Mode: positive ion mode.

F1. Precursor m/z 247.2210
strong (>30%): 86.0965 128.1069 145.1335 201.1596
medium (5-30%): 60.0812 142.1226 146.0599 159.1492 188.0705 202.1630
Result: By mass alone: 86.0965 C5H12N+, 60.0812 C3H10N+. Commonly read as 86.0965 (leucine or isoleucine immonium), though other structures fit. No formula scored well. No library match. Eluted at 1.2 min.

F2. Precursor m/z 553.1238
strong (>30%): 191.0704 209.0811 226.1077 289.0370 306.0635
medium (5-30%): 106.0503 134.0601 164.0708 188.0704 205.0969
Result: By mass alone: 106.0503 C3H8NO3+. Tentative formulas, best first: C30H21N2O9+, score 0.11. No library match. Eluted at 1.1 min.

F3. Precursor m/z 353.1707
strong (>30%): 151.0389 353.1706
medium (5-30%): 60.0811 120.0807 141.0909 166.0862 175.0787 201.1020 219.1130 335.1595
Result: Mass differences fit H2O to 335.1595. Tentative formulas, best first: C17H25N2O6+, score 0.85. The first would be C17H24N2O6 as [M+H]+. Under C17H25N2O6+: main product ions: 201.1020 C12H13N2O+, 151.0389 C8H7O3+. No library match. Eluted at 2.0 min.

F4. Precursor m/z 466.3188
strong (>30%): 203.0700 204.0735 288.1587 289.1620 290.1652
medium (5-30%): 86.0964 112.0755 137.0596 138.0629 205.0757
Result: By mass alone: 112.0755 C6H10NO+, 86.0964 C5H12N+. No formula scored well. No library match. Eluted at 3.7 min.

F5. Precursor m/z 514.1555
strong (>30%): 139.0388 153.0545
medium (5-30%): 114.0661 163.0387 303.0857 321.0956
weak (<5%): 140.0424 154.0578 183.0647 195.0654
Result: Fragment formulas: 153.0545 C8H9O3+, 139.0388 C7H7O3+. Ion C22H28NO13+, likely [M+NH4]+ of C22H24O13; structure open. Confidence 0.80. Eluted at 2.0 min.

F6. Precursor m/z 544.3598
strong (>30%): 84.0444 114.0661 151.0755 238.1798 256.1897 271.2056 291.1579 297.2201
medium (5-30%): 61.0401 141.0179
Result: By mass alone: 114.0661 C4H8N3O+, 84.0444 C4H6NO+. Commonly read as 84.0444 (glutamate or glutamine fragment), though other structures fit. No formula scored well. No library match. Eluted at 3.2 min.

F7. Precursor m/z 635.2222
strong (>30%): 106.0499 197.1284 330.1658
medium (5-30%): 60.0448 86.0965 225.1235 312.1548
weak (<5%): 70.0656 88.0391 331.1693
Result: By mass alone: 106.0499 C3H8NO3+, 86.0965 C5H12N+, 60.0448 C2H6NO+. No formula scored well. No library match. Eluted at 1.1 min.

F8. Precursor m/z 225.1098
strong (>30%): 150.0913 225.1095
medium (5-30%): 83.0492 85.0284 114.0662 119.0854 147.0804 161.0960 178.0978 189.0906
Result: Ion formula C10H18NaO4+; adduct and structure open. Another ion of the same compound would help confirm this. Eluted at 2.9 min.

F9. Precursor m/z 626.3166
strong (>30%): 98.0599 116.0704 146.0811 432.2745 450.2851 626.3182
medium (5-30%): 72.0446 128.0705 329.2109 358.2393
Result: Mass differences fit C6H8O6 to 450.2851. Tentative formulas, best first: C31H48NO12+, score 0.61. Under C31H48NO12+: main product ions: 450.2851 C25H40NO6+, 432.2745 C25H38NO5+. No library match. Eluted at 3.5 min.

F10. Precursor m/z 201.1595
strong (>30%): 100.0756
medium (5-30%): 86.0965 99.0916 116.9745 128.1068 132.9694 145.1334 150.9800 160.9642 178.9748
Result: Peaks explained: 145.1334 C7H17N2O+, 100.0756 C5H10NO+, 86.0965 C5H12N+. Ion C10H21N2O2+, likely [M+H]+ of C10H20N2O2; structure open. Confidence 0.78. Eluted at 1.9 min.

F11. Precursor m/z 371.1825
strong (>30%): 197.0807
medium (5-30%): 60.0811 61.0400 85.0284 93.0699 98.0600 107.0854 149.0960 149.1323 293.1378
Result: Fragments: 293.1378 C16H21O5+, 197.0807 C10H13O4+, 85.0284 C4H5O2+. Tentative composition C20H28NaO5+. Confidence 0.59. Eluted at 3.3 min.

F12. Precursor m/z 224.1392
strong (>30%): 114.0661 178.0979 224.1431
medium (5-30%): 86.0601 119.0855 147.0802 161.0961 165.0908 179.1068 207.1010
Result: Mass differences fit C2H6O to 178.0979. Tentative formulas, best first: C11H18N3O2+, score 0.57. Under C11H18N3O2+: fragments: 178.0979 C9H12N3O+, 119.0855 C9H11+, 114.0661 C4H8N3O+. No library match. Eluted at 2.7 min.

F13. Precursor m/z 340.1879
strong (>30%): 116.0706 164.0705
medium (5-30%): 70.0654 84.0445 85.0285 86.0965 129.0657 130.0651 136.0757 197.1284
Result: Fragments: 164.0705 C9H10NO2+, 116.0706 C5H10NO2+, 70.0654 C4H8N+. Tentatively CCC(C)C(NC(=O)C1CCC(=O)N1)C(=O)N1CCCC1C(=O)O or a related isomer (C16H25N3O5, [M+H]+). Confidence 0.55. Eluted at 2.7 min.
Possible structures for C16H25N3O5 [M+H]+ (probability): CCC(C)C(NC(=O)C1CCC(=O)N1)C(=O)N1CCCC1C(=O)O 55%; CC(C)CC(NC(=O)C1CCC(=O)N1)C(=O)N1CCCC1C(=O)O 11%; not listed 34%

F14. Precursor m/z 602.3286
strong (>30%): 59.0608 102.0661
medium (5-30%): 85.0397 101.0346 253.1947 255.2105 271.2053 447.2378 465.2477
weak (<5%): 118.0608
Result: By mass alone: 102.0661 C3H8N3O+, 85.0397 C3H5N2O+, 59.0608 C2H7N2+. No formula scored well. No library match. Eluted at 2.9 min.

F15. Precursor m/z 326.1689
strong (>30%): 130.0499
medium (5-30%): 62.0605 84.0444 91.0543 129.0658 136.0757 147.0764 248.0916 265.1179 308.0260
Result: By mass alone: 130.0499 C5H8NO3+, 129.0658 C5H9N2O2+, 62.0605 C2H8NO+. No formula scored well. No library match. Eluted at 1.5 min.

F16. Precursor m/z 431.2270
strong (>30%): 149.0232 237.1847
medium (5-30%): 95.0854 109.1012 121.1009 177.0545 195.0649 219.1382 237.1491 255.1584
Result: Fragment formulas: 255.1584 C14H23O4+, 237.1847 C15H25O2+, 195.0649 C10H11O4+, 177.0545 C10H9O3+, 149.0232 C8H5O3+, 95.0854 C7H11+. Tentative composition C21H35O9+. Confidence 0.83. Eluted at 2.9 min.

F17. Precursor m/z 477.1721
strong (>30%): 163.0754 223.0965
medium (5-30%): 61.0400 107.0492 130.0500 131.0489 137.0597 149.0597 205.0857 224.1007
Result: By mass alone: 130.0500 C5H8NO3+, 107.0492 C7H7O+. Tentative formulas, best first: C19H29N2O12+, score 0.26. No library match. Eluted at 1.8 min.

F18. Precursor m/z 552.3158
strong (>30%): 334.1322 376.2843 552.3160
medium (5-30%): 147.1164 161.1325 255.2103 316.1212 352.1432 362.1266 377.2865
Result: Mass differences fit C6H8O6 to 376.2843. Fragments: 376.2843 C23H38NO3+, 255.2103 C19H27+. Tentative composition C29H46NO9+. Confidence 0.57. Eluted at 3.5 min.

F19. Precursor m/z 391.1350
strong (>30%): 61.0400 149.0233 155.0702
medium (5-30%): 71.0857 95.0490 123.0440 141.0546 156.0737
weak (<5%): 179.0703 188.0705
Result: By mass alone: 155.0702 C8H11O3+, 123.0440 C7H7O2+, 95.0490 C6H7O+. Tentative formulas, best first: C15H23N2O10+, score 0.41. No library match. Eluted at 2.2 min.

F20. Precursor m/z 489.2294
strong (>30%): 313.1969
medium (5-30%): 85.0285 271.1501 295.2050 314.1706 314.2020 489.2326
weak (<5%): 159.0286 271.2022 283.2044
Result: Mass differences fit C6H8O6 to 313.1969. Ion C21H38NaO11+, likely [M+Na]+ of C21H38O11; structure open. Class: Organooxygen compounds. Another ion of the same compound would help confirm this. Confidence 0.89. Eluted at 3.7 min.

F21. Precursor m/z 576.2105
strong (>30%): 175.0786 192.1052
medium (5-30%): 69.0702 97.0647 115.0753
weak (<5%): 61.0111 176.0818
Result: By mass alone: 115.0753 C6H11O2+, 97.0647 C6H9O+, 69.0702 C5H9+. No formula scored well. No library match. Eluted at 1.9 min.

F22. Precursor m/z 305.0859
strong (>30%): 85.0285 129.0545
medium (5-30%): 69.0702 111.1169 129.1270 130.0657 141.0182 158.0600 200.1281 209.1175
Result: Mass differences fit C6H8O6 to 129.0545. Fragment formulas: 141.0182 C6H5O4+, 129.0545 C6H9O3+, 85.0285 C4H5O2+, 69.0702 C5H9+. Ion C12H17O9+, likely [M+H]+ of C12H16O9; structure open. Confidence 0.79. Eluted at 2.8 min.

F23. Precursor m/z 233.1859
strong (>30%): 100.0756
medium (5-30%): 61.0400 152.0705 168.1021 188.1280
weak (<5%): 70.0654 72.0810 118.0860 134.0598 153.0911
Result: Mass differences fit C2H7N to 188.1280. Ion C11H25N2O3+, likely [M+H]+ of C11H24N2O3; structure open. Confidence 0.75. Eluted at 1.7 min.

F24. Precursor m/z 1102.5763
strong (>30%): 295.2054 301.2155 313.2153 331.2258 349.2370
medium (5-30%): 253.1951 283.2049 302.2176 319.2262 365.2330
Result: Fragment formulas: 331.2258 C21H31O3+, 313.2153 C21H29O2+. Tentative composition C54H88NO22+. Confidence 0.70. Eluted at 3.8 min.

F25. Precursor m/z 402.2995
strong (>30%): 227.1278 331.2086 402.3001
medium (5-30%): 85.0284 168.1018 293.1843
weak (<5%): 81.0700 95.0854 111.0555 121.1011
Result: By mass alone: 111.0555 C5H7N2O+, 95.0854 C7H11+, 85.0284 C4H5O2+. No formula scored well. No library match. Eluted at 3.8 min.

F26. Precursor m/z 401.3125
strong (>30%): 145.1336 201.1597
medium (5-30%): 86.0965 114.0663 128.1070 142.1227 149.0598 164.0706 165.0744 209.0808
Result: Ion C20H41N4O4+, likely [2M+H]+ of C10H20N2O2; structure open. Another ion of the same compound would help confirm this. Confidence 0.74. Eluted at 1.2 min.

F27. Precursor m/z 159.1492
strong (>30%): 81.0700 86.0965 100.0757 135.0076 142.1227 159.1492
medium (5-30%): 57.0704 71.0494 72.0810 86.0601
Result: Mass differences fit NH3 to 142.1227, C3H9N to 100.0757. Ion C8H19N2O+, likely [M+H]+ of C8H18N2O; structure open. This scan alone may not settle the call. Confidence 0.72. Eluted at 1.2 min.

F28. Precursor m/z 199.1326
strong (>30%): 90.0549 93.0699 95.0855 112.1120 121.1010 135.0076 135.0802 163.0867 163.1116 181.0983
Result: Mass differences fit 2 H2O to 163.1116. Peaks explained: 135.0802 C9H11O+, 121.1010 C9H13+, 95.0855 C7H11+. Ion formula C11H19O3+; adduct and structure open. Confidence 0.99. Eluted at 3.3 min.

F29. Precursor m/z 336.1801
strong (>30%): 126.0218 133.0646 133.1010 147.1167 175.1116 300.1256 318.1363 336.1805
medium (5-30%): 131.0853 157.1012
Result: Mass differences fit C8H13NO5 to 133.1010. Assigned ions: 175.1116 C12H15O+, 133.1010 C10H13+. Ion formula C18H26NO5+; adduct and structure open. Confidence 0.97. Eluted at 3.2 min.

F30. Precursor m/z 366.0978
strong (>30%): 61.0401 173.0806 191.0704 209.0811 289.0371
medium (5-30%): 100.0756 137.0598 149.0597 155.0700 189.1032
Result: By mass alone: 100.0756 C5H10NO+. No formula scored well. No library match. Eluted at 1.1 min.

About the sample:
Species: Homo sapiens
MS platform: Q Exactive
Clinical group: no diabetes, overweight
Method: C18 RP-UHPLC, positive mode, Q Exactive
Material: urine
Data set: IIN - Seed Urine Data
MassIVE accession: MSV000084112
